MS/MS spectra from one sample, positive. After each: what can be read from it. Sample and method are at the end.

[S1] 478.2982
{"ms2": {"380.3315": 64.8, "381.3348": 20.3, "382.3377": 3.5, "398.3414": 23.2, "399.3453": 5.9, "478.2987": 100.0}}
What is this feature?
Neutral losses: SO3 to 398.3414. Ion formula probably C27H44NO4S+. tR 241 s.

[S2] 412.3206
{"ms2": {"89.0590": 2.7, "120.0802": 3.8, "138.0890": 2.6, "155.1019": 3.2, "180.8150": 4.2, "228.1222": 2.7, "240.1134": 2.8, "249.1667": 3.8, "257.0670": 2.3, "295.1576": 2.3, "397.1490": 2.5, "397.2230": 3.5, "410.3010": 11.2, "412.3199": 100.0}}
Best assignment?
Ion formula probably C27H42NO2+. tR 242 s.

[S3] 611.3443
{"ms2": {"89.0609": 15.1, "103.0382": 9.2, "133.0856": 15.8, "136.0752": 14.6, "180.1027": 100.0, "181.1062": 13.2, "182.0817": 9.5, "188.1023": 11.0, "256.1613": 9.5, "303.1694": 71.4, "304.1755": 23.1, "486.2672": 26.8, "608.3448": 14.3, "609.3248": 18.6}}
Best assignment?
Ion formula probably C33H47N4O7+. A better scan would help confirm this. tR 242 s.

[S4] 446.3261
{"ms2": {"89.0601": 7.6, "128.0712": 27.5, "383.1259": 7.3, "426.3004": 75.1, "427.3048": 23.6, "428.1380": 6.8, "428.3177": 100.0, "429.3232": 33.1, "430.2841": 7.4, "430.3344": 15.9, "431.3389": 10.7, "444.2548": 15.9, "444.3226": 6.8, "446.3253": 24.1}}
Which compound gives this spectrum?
Ion formula C27H44NO4+; adduct and structure open. A better scan would help confirm this. tR 242 s.

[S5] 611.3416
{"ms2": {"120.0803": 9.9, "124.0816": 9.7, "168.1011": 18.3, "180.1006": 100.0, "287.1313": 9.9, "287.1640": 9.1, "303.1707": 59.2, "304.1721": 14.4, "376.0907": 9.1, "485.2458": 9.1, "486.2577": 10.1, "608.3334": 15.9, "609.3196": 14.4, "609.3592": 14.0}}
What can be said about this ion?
Ion formula probably C33H47N4O7+. A better scan would help confirm this. Estimated probability 0.63. tR 243 s.

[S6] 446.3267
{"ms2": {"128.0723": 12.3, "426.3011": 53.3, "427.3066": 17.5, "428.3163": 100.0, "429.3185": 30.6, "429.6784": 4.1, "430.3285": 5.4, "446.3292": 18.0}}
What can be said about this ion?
Ion formula C27H44NO4+; adduct and structure open. A better scan would help confirm this. tR 244 s.

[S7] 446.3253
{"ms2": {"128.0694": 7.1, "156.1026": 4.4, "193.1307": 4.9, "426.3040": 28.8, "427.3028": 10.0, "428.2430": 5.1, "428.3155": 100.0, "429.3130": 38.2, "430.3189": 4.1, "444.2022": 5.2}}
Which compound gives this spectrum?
Ion formula C27H44NO4+; adduct and structure open. A better scan would help confirm this. Estimated probability 0.96. tR 245 s.

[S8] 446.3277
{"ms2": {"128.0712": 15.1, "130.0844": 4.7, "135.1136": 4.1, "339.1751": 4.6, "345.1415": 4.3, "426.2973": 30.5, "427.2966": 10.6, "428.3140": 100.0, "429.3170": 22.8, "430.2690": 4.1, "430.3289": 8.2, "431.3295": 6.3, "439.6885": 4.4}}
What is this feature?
Ion formula C27H44NO4+; adduct and structure open. A better scan would help confirm this. Estimated probability 0.96. tR 245 s.

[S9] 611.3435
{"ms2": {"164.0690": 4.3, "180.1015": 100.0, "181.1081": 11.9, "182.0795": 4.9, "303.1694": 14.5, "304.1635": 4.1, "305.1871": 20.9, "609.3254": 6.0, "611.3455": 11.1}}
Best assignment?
Fragments: 303.1694 C17H23N2O3+, 181.1081 C8H13N4O+, 180.1015 C10H14NO2+. C33H47N4O7+; most likely C33H46N4O7 as [M+H]+. No structure assigned. Estimated probability 0.79. tR 246 s.

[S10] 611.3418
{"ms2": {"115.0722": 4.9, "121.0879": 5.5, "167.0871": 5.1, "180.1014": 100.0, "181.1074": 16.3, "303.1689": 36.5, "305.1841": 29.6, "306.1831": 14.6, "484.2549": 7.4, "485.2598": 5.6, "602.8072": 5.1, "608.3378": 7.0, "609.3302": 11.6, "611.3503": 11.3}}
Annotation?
Ion formula probably C33H47N4O7+. A better scan would help confirm this. Estimated probability 0.67. tR 246 s.

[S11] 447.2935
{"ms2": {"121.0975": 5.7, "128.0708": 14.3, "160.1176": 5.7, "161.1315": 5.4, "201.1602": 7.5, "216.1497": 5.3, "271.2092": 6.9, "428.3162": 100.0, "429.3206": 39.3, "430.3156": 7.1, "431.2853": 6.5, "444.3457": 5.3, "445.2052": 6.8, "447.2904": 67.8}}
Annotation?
Ion formula probably C21H44NaO8+. Another ion of the same compound would help confirm this. Much of the strong signal is not assigned to this ion. tR 247 s.

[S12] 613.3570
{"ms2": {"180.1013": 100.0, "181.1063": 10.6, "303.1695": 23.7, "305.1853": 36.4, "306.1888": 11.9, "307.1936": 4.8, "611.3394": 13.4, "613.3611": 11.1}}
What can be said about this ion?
Main product ions: 305.1853 C17H25N2O3+, 303.1695 C17H23N2O3+, 180.1013 C10H14NO2+. Ion formula probably C33H49N4O7+. Estimated probability 0.70. tR 248 s.

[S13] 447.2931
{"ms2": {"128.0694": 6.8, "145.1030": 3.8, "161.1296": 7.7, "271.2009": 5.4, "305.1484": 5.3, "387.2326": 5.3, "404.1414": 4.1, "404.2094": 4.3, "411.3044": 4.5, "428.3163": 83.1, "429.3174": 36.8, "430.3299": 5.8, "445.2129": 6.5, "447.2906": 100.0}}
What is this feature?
Ion formula probably C21H44NaO8+. Another ion of the same compound would help confirm this. Much of the strong signal is not assigned to this ion. tR 248 s.

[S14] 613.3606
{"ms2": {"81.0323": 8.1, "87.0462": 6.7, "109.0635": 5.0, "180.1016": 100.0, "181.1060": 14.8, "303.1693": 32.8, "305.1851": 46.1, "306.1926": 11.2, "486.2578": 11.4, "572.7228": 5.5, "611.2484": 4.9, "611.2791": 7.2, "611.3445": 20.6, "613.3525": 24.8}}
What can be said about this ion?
Ion formula probably C33H49N4O7+. A better scan would help confirm this. Estimated probability 0.82. tR 249 s.

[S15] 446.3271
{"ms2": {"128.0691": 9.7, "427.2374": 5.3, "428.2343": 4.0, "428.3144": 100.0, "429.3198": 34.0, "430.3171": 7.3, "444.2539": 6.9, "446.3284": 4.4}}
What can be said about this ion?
Neutral losses: H2O to 428.3144. Ion formula C27H44NO4+; adduct and structure open. A better scan would help confirm this. Estimated probability 0.91. tR 250 s.

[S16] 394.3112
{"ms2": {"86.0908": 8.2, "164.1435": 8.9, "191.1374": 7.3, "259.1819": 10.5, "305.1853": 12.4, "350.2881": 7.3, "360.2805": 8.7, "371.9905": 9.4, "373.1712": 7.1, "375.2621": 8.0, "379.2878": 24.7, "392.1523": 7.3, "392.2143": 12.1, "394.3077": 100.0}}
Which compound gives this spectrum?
No formula scored well. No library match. tR 252 s.

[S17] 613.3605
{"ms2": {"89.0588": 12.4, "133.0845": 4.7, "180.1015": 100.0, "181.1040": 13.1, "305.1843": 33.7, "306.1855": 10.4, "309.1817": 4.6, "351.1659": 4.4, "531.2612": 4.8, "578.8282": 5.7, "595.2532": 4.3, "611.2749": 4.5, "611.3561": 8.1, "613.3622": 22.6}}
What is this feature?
C33H49N4O7+; most likely C33H48N4O7 as [M+H]+. No structure assigned. A better scan would help confirm this. Estimated probability 0.73. tR 253 s.

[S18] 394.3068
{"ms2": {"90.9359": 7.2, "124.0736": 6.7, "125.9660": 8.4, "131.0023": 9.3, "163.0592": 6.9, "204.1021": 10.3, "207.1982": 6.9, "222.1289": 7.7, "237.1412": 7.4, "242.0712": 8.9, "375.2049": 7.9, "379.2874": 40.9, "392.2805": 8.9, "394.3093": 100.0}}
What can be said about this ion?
No formula scored well. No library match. tR 254 s.

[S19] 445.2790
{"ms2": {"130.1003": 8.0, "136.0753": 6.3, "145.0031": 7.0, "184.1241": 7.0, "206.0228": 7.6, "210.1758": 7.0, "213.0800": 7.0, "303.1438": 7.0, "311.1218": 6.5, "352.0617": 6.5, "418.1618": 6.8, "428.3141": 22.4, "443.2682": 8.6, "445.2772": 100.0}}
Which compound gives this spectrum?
Fragments with one fitting formula: 136.0753 C8H10NO+. Possible markers: 136.0753 (tyrosine immonium). No formula scored well. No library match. tR 254 s.

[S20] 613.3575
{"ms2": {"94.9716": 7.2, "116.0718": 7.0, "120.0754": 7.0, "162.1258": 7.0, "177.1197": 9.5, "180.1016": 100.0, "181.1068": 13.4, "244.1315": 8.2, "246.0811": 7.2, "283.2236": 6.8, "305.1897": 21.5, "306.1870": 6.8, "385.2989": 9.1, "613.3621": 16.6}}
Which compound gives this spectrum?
C33H49N4O7+; most likely C33H48N4O7 as [M+H]+. No structure assigned. A better scan would help confirm this. Estimated probability 0.72. tR 255 s.

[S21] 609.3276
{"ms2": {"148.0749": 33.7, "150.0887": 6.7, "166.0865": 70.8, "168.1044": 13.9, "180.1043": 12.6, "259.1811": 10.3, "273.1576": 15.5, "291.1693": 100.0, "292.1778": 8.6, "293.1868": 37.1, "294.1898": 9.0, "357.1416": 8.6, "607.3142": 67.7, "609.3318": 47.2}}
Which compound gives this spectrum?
C33H45N4O7+; most likely C33H44N4O7 as [M+H]+. No structure assigned. Estimated probability 0.80. tR 258 s.

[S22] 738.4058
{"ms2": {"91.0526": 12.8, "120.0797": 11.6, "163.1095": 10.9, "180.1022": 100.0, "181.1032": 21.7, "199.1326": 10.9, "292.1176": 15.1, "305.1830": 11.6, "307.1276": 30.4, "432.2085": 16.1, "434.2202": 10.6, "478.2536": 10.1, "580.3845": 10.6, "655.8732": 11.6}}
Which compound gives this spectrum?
Fragments with one fitting formula: 120.0797 C8H10N+. No formula scored well. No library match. tR 258 s.

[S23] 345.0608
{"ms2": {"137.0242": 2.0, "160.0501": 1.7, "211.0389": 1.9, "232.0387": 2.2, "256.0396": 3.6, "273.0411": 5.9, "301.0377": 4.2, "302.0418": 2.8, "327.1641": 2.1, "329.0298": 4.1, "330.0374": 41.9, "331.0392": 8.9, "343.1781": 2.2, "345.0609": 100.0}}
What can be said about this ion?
Ion formula C17H13O8+; adduct and structure open. A better scan would help confirm this. tR 261 s.

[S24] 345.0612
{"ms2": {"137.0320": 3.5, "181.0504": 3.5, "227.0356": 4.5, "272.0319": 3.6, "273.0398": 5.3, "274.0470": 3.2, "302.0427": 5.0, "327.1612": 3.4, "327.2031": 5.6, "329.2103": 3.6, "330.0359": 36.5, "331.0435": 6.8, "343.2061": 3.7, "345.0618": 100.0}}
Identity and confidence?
No formula scored well. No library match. tR 261 s.

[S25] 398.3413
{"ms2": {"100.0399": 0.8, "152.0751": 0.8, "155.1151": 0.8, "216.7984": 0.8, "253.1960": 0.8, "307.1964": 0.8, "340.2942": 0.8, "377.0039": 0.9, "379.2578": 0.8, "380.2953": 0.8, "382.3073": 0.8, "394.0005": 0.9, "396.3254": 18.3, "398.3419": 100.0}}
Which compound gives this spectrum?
Ion formula probably C27H44NO+. tR 267 s.

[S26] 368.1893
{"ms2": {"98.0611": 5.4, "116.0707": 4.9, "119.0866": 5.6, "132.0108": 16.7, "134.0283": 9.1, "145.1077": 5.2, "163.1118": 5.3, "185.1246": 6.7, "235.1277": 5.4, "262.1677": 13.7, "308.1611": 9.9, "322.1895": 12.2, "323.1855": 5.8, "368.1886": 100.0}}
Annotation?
Ion formula probably C19H30NO4S+. A better scan would help confirm this. tR 269 s.

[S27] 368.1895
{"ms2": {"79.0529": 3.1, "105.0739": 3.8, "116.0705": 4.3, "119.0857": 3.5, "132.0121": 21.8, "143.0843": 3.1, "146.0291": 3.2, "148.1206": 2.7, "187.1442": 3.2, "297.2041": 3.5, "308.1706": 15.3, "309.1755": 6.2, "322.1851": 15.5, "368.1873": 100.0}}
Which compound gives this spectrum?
Ion formula probably C19H30NO4S+. A better scan would help confirm this. tR 270 s.

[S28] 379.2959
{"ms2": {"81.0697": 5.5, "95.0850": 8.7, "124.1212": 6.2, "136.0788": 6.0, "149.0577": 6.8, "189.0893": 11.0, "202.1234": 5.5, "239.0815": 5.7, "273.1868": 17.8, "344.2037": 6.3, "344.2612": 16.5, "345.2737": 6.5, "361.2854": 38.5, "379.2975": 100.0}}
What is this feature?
Fragments with one fitting formula: 95.0850 C7H11+, 81.0697 C6H9+. No formula scored well. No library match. tR 271 s.

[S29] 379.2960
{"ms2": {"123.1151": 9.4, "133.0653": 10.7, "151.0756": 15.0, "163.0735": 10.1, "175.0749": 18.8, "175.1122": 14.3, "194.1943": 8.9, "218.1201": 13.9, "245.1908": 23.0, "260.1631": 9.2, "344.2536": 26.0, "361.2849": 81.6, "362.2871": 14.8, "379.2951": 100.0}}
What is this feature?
Neutral losses: H2O to 361.2849. Ion formula probably C22H39N2O3+. A better scan would help confirm this. tR 273 s.

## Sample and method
Species: Homo sapiens
Mass spectrometer: maXis impact HD
Preparation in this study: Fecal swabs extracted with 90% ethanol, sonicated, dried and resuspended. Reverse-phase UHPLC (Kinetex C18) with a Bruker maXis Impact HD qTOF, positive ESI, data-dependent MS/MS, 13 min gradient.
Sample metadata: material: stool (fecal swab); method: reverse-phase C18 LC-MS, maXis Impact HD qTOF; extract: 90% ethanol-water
Study: American Gut Phase 1 - Metabolomics
